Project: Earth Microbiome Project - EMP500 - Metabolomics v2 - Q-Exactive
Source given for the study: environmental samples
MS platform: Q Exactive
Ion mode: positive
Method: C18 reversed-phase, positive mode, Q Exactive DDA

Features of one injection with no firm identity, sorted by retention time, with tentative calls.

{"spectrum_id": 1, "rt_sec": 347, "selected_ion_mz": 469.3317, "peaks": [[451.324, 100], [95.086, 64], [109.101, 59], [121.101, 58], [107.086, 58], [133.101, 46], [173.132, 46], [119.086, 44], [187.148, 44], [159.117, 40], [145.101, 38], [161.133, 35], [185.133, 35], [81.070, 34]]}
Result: C30H45O4+; most likely C30H44O4 as [M+H]+. No structure assigned.
Annotated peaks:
- m/z 81.070 C6H9+
- m/z 95.086 C7H11+
- m/z 107.086 C8H11+
- m/z 109.101 C8H13+
- m/z 119.086 C9H11+
- m/z 185.133 C14H17+

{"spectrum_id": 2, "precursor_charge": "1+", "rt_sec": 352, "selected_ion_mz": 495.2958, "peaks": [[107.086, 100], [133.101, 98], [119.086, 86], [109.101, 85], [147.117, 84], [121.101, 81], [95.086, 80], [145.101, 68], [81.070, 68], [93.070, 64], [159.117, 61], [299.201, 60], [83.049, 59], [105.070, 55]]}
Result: Ion formula probably C27H43O8+.
Annotated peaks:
- m/z 81.070 C6H9+
- m/z 83.049 C5H7O+
- m/z 93.070 C7H9+
- m/z 95.086 C7H11+
- m/z 105.070 C8H9+
- m/z 107.086 C8H11+
- m/z 109.101 C8H13+
- m/z 119.086 C9H11+
- m/z 299.201 C20H27O2+

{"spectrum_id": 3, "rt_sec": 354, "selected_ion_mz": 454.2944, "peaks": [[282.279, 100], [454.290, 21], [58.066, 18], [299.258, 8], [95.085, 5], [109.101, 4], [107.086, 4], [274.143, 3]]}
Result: C21H45NO7P+; most likely C21H44NO7P as [M+H]+. No structure assigned.
Candidates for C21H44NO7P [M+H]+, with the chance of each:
- GPNAE 16:0, CCCCCCCCCCCCCCCC(=O)NCCOP(=O)(O)OCC(O)CO: 19%
- something else: 81%
Annotated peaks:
- m/z 58.066 C3H8N+
- m/z 95.085 C7H11+
- m/z 109.101 C8H13+
- m/z 282.279 C18H36NO+
- m/z 299.258 C18H35O3+
- m/z 454.290 precursor
